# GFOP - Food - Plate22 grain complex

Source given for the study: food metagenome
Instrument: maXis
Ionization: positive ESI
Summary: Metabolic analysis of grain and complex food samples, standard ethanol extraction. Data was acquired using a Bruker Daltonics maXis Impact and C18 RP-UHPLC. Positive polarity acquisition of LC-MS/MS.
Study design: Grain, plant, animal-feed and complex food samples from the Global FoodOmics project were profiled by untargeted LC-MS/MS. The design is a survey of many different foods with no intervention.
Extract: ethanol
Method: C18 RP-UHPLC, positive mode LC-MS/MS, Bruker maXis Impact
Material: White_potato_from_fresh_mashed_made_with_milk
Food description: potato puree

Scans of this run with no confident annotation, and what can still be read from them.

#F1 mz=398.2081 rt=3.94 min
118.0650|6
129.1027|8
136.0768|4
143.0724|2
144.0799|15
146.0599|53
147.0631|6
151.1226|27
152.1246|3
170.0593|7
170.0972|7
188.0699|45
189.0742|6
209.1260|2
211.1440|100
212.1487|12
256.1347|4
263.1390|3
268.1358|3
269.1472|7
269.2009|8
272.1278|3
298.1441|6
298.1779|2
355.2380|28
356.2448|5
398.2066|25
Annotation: Tentative composition C22H28N3O4+. Confidence 0.53.
Fragment ions: m/z 118.0650 C8H8N+ | m/z 129.1027 C6H13N2O+ | m/z 144.0799 C10H10N+ | m/z 146.0599 C9H8NO+ | m/z 151.1226 C9H15N2+ | m/z 170.0593 C11H8NO+ | m/z 170.0972 C12H12N+ | m/z 188.0699 C11H10NO2+ | m/z 211.1440 C11H19N2O2+ | m/z 256.1347 C16H18NO2+ | m/z 269.1472 C13H21N2O4+ | m/z 269.2009 C18H25N2+ | m/z 298.1441 C18H20NO3+ | m/z 398.2066 precursor

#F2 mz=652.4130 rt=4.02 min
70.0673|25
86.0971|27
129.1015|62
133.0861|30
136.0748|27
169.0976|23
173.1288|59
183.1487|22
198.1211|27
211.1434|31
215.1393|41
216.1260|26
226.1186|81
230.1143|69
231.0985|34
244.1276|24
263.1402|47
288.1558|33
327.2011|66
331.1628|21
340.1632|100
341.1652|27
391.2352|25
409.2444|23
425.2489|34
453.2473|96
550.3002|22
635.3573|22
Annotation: Ion formula C28H62NO15+; adduct and structure open. A better scan would help confirm this. Confidence 0.93.
Fragment ions: m/z 133.0861 C6H13O3+ | m/z 231.0985 C14H15O3+ | m/z 263.1402 C19H19O+ | m/z 327.2011 C14H31O8+ | m/z 550.3002 C22H48NO14+

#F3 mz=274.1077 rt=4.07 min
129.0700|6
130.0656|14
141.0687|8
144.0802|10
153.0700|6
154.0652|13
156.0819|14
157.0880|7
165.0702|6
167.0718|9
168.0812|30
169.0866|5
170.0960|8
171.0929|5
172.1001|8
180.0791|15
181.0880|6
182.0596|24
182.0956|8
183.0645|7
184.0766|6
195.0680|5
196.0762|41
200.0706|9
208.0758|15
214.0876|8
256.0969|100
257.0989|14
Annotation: Ion C15H16NO4+, likely [M+H]+ of C15H15NO4; structure open. Confidence 0.75.
Fragment ions: m/z 129.0700 C10H9+ | m/z 130.0656 C9H8N+ | m/z 141.0687 C11H9+ | m/z 144.0802 C10H10N+ | m/z 153.0700 C12H9+ | m/z 154.0652 C11H8N+ | m/z 156.0819 C11H10N+ | m/z 165.0702 C13H9+ | m/z 168.0812 C12H10N+ | m/z 170.0960 C12H12N+ | m/z 180.0791 C13H10N+ loss of C2H6O4 | m/z 182.0596 C12H8NO+ loss of C3H8O3 | m/z 182.0956 C13H12N+ loss of C2H4O4 | m/z 184.0766 C12H10NO+ loss of C3H6O3 | m/z 196.0762 C13H10NO+ loss of C2H6O3 | m/z 200.0706 C12H10NO2+ loss of C3H6O2 | m/z 208.0758 C14H10NO+ loss of CH6O3 | m/z 214.0876 C13H12NO2+ loss of C2H4O2 | m/z 256.0969 C15H14NO3+ loss of H2O

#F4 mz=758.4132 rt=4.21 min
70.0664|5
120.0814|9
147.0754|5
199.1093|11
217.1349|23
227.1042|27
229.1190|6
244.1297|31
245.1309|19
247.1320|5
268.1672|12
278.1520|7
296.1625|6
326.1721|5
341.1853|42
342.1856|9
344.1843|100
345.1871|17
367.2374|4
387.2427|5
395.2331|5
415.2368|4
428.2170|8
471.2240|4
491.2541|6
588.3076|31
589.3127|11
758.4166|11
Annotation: Ion C37H56N7O10+, likely [M+H]+ of C37H55N7O10; structure open. Confidence 0.84.
Chance of each structure for C37H55N7O10 [M+H]+: CC(NC(=O)C(N)C(C)C)C(=O)N1CCCC1C(=O)NC(Cc1ccccc1)C(=O)N1CCCC1C(=O)NC(CCC(=O)O)C(=O)NC(C(=O)O)C(C)C (in silico) (0.22) | not listed (0.78)
Fragment ions: m/z 70.0664 C4H8N+ | m/z 120.0814 C8H10N+ | m/z 147.0754 C5H11N2O3+ | m/z 217.1349 C13H17N2O+ | m/z 245.1309 C19H17+

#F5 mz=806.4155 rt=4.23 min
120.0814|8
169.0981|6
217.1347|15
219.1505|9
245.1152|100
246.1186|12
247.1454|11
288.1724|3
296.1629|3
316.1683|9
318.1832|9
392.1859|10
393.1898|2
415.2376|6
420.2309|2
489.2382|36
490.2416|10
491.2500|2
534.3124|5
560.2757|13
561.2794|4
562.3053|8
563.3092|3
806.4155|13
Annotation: [M+H]+ of C41H55N7O10; a weak lead is CC(NC(=O)C(NC(=O)C(N)Cc1ccccc1)C(C)C)C(=O)N1CCCC1C(=O)NC(Cc1ccccc1)C(=O)N1CCCC1C(=O)NC(CCC(=O)O)C(=O)O or something close to it. Confidence 0.60.
Chance of each structure for C41H55N7O10 [M+H]+: CC(NC(=O)C(NC(=O)C(N)Cc1ccccc1)C(C)C)C(=O)N1CCCC1C(=O)NC(Cc1ccccc1)C(=O)N1CCCC1C(=O)NC(CCC(=O)O)C(=O)O (0.60) | not listed (0.40)
Fragment ions: m/z 120.0814 C8H10N+ | m/z 169.0981 C8H13N2O2+ | m/z 217.1347 C13H17N2O+ | m/z 219.1505 C13H19N2O+

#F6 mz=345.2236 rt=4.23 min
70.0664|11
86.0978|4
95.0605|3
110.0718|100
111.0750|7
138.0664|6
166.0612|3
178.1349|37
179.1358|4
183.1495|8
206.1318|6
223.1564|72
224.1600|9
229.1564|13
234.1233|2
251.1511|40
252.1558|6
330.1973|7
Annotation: Reads as magnesium adduct ion (MgC13H34N2O5Na+). Confidence 0.51.

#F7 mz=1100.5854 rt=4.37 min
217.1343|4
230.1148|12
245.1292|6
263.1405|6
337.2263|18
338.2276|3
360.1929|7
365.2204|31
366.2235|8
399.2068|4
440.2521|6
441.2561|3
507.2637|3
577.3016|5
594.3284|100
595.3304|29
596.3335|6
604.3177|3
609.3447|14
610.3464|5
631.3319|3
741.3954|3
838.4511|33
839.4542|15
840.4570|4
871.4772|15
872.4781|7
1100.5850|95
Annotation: Ion formula C55H78N11O13+; adduct and structure open. Likely class: Carboxylic acids and derivatives. Confidence 0.98.

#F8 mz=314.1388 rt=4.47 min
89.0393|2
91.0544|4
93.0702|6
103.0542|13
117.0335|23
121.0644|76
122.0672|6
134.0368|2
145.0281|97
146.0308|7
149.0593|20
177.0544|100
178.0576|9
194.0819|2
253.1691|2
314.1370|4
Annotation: Ion formula C18H20NO4+; adduct and structure open. Likely class: Phenols. A better scan would help confirm this. Confidence 0.97.
Fragment ions: m/z 91.0544 C7H7+ | m/z 93.0702 C7H9+ | m/z 103.0542 C8H7+ | m/z 117.0335 C8H5O+ | m/z 121.0644 C8H9O+ | m/z 145.0281 C9H5O2+ | m/z 149.0593 C9H9O2+ | m/z 177.0544 C10H9O3+ | m/z 314.1370 precursor

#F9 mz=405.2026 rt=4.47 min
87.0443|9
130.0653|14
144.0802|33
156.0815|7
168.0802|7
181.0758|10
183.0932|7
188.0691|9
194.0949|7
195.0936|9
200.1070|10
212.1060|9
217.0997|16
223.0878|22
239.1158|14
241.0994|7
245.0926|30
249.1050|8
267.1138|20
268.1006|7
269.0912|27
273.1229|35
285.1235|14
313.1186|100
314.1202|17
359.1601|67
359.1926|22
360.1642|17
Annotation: Tentative composition C21H29N2O6+. Confidence 0.56.
Chance of each structure for C21H28N2O6 [M+H]+: CCOC(=O)c1[nH]c(Cc2[nH]c(C)c(C)c2C(=O)OCC)c(C(=O)OCC)c1C (0.19) | CCOC(=O)c1[nH]c(C)c(Cc2[nH]c(C(=O)OCC)c(C)c2C(=O)OCC)c1C (0.05) | CCOC(=O)c1[nH]c(Cc2c(C)[nH]c(C)c2C(=O)OCC)c(C(=O)OCC)c1C (0.04) | not listed (0.72)
Fragment ions: m/z 87.0443 C4H7O2+ | m/z 130.0653 C9H8N+ | m/z 144.0802 C10H10N+ | m/z 156.0815 C11H10N+ | m/z 168.0802 C12H10N+ | m/z 181.0758 C12H9N2+ | m/z 188.0691 C11H10NO2+ | m/z 194.0949 C14H12N+ | m/z 200.1070 C13H14NO+ | m/z 212.1060 C14H14NO+ | m/z 217.0997 C17H13+ | m/z 239.1158 C15H15N2O+ | m/z 241.0994 C19H13+ | m/z 249.1050 C9H17N2O6+ | m/z 273.1229 C15H17N2O3+ | m/z 285.1235 C16H17N2O3+ | m/z 359.1601 C19H23N2O5+ loss of C2H6O | m/z 359.1926 C20H27N2O4+ loss of CH2O2

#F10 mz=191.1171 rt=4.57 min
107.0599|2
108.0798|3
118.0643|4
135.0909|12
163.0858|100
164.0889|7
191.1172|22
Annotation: Ion C11H15N2O+, likely [M+H]+ of C11H14N2O; structure open. Confidence 0.87.
Fragment ions: m/z 135.0909 C8H11N2+ loss of C3H4O | m/z 163.0858 C9H11N2O+ loss of C2H4 | m/z 191.1172 precursor

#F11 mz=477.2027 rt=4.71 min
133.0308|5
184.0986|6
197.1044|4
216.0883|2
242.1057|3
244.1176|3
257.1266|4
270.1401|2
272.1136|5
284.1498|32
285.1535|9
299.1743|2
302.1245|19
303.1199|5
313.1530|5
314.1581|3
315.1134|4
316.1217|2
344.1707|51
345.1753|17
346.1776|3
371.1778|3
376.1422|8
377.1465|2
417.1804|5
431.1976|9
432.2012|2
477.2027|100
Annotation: Tentative composition C25H30N2NaO6+. Another ion of the same compound would help confirm this. Confidence 0.58.
Fragment ions: m/z 244.1176 C11H18NO5+ | m/z 272.1136 C12H18NO6+ | m/z 284.1498 C14H22NO5+ | m/z 477.2027 precursor

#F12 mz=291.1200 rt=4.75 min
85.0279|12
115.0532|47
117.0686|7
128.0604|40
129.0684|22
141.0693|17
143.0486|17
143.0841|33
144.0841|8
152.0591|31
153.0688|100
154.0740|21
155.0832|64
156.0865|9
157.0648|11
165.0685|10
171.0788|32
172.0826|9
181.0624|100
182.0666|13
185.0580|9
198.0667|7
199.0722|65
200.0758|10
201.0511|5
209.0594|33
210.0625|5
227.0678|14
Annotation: Tentative composition C16H19O5+. Confidence 0.60.
Fragment ions: m/z 85.0279 C4H5O2+ | m/z 115.0532 C9H7+ | m/z 117.0686 C9H9+ | m/z 129.0684 C10H9+ | m/z 141.0693 C11H9+ | m/z 143.0486 C10H7O+ | m/z 143.0841 C11H11+ | m/z 153.0688 C12H9+ | m/z 155.0832 C12H11+ | m/z 157.0648 C11H9O+ | m/z 165.0685 C13H9+ | m/z 171.0788 C12H11O+ | m/z 181.0624 C13H9O+ | m/z 185.0580 C12H9O2+ | m/z 199.0722 C13H11O2+ loss of C3H8O3 | m/z 209.0594 C14H9O2+ loss of C2H10O3 | m/z 227.0678 C14H11O3+ loss of C2H8O2

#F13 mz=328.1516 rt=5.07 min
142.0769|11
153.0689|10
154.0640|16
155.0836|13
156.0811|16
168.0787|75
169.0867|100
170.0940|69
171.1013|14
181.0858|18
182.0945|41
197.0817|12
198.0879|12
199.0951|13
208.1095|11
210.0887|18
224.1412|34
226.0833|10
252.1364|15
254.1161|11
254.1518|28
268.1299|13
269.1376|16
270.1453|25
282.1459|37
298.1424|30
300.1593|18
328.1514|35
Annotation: Tentative composition C19H22NO4+. Confidence 0.55.
Chance of each structure for C19H21NO4 [M+H]+: CCOC(=O)c1c(C)nc(C)c(C(=O)OCC)c1-c1ccccc1 (0.14) | not listed (0.86)
Fragment ions: m/z 153.0689 C12H9+ | m/z 154.0640 C11H8N+ | m/z 155.0836 C12H11+ | m/z 156.0811 C11H10N+ | m/z 168.0787 C12H10N+ | m/z 169.0867 C9H13O3+ | m/z 170.0940 C12H12N+ | m/z 171.1013 C9H15O3+ | m/z 181.0858 C10H13O3+ | m/z 182.0945 C13H12N+ | m/z 197.0817 C10H13O4+ | m/z 199.0951 C10H15O4+ | m/z 208.1095 C15H14N+ | m/z 210.0887 C14H12NO+ | m/z 224.1412 C16H18N+ | m/z 226.0833 C14H12NO2+ | m/z 252.1364 C17H18NO+ loss of C2H4O3 | m/z 254.1161 C16H16NO2+ loss of C3H6O2 | m/z 254.1518 C17H20NO+ loss of C2H2O3 | m/z 268.1299 C17H18NO2+ loss of C2H4O2 | m/z 270.1453 C17H20NO2+ loss of C2H2O2 | m/z 282.1459 C18H20NO2+ loss of CH2O2 | m/z 298.1424 C18H20NO3+ loss of CH2O | m/z 300.1593 C18H22NO3+ loss of CO | m/z 328.1514 precursor

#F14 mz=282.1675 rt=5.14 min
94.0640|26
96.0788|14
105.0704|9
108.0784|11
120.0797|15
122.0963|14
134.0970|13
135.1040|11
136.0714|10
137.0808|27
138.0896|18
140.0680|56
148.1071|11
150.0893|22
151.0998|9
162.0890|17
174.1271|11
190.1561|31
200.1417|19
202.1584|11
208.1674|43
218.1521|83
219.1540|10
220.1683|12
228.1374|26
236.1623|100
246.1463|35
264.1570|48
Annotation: Tentative composition C15H24NO4+. Confidence 0.53.
Fragment ions: m/z 94.0640 C6H8N+ | m/z 96.0788 C6H10N+ | m/z 105.0704 C8H9+ | m/z 120.0797 C8H10N+ | m/z 122.0963 C8H12N+ | m/z 134.0970 C9H12N+ | m/z 137.0808 C5H13O4+ | m/z 138.0896 C8H12NO+ | m/z 150.0893 C9H12NO+ | m/z 162.0890 C10H12NO+ | m/z 174.1271 C12H16N+ | m/z 200.1417 C14H18N+ loss of CH6O4 | m/z 202.1584 C14H20N+ loss of CH4O4 | m/z 208.1674 C13H22NO+ loss of C2H2O3 | m/z 218.1521 C14H20NO+ loss of CH2O2 + H2O | m/z 220.1683 C14H22NO+ loss of CH2O3 | m/z 228.1374 C15H18NO+ loss of 3 H2O | m/z 236.1623 C14H22NO2+ loss of CH2O2 | m/z 246.1463 C15H20NO2+ loss of 2 H2O | m/z 264.1570 C15H22NO3+ loss of H2O

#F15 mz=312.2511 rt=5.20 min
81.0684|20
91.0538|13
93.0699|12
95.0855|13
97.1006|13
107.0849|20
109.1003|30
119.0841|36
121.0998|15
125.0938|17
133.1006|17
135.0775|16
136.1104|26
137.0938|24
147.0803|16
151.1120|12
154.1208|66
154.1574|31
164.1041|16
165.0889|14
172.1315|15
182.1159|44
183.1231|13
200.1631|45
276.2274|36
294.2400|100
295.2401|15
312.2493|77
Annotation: Tentative composition C18H34NO3+. Confidence 0.74.
Fragment ions: m/z 81.0684 C6H9+ | m/z 91.0538 C7H7+ | m/z 93.0699 C7H9+ | m/z 95.0855 C7H11+ | m/z 97.1006 C7H13+ | m/z 107.0849 C8H11+ | m/z 109.1003 C8H13+ | m/z 119.0841 C9H11+ | m/z 121.0998 C9H13+ | m/z 125.0938 C8H13O+ | m/z 133.1006 C10H13+ | m/z 136.1104 C9H14N+ | m/z 137.0938 C9H13O+ | m/z 147.0803 C10H11O+ | m/z 151.1120 C10H15O+ | m/z 154.1208 C9H16NO+ | m/z 154.1574 C10H20N+ | m/z 165.0889 C10H13O2+ | m/z 172.1315 C9H18NO2+ | m/z 182.1159 C10H16NO2+ | m/z 200.1631 C11H22NO2+ | m/z 294.2400 C18H32NO2+ loss of H2O | m/z 312.2493 precursor

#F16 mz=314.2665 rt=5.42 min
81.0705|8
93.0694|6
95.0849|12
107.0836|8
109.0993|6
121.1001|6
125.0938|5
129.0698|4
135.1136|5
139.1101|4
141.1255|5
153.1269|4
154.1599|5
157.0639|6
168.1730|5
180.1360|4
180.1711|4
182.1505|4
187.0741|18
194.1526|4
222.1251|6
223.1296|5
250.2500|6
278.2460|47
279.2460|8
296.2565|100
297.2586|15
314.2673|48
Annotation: Ion C18H36NO3+, likely [M+H]+ of C18H35NO3; structure open. Confidence 0.81.
Fragment ions: m/z 81.0705 C6H9+ | m/z 93.0694 C7H9+ | m/z 95.0849 C7H11+ | m/z 107.0836 C8H11+ | m/z 109.0993 C8H13+ | m/z 121.1001 C9H13+ | m/z 125.0938 C8H13O+ | m/z 139.1101 C9H15O+ | m/z 141.1255 C9H17O+ | m/z 153.1269 C10H17O+ | m/z 154.1599 C10H20N+ | m/z 168.1730 C11H22N+ | m/z 250.2500 C17H32N+ loss of CH2O2 + H2O | m/z 278.2460 C18H32NO+ loss of 2 H2O | m/z 296.2565 C18H34NO2+ loss of H2O | m/z 314.2673 precursor

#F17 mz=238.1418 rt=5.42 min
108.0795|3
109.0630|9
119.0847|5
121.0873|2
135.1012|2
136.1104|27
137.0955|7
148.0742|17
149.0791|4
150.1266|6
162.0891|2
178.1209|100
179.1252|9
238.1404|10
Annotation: Tentative composition C13H20NO3+. A better scan would help confirm this. Confidence 0.73.
Fragment ions: m/z 109.0630 C7H9O+ | m/z 119.0847 C9H11+ | m/z 136.1104 C9H14N+ | m/z 137.0955 C9H13O+ | m/z 148.0742 C9H10NO+ loss of C4H10O2 | m/z 150.1266 C10H16N+ loss of C3H4O3 | m/z 178.1209 C11H16NO+ loss of C2H4O2 | m/z 238.1404 precursor

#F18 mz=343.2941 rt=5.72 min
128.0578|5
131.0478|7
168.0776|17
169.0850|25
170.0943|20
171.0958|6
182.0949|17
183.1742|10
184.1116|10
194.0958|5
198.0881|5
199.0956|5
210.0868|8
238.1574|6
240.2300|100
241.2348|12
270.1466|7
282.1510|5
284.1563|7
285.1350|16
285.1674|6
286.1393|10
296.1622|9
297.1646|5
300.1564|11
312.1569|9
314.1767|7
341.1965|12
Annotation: Tentative composition C19H39N2O3+. Confidence 0.88.
Fragment ions: m/z 131.0478 C9H7O+ | m/z 169.0850 C9H13O3+ | m/z 183.1742 C12H23O+ | m/z 240.2300 C15H30NO+

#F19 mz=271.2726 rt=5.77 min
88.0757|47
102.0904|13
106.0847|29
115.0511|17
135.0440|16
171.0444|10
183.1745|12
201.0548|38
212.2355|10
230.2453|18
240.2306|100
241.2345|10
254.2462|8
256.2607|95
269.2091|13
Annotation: Ion formula C16H35N2O+; adduct and structure open. A better scan would help confirm this. Some main peaks are unassigned, so the spectrum may be mixed.
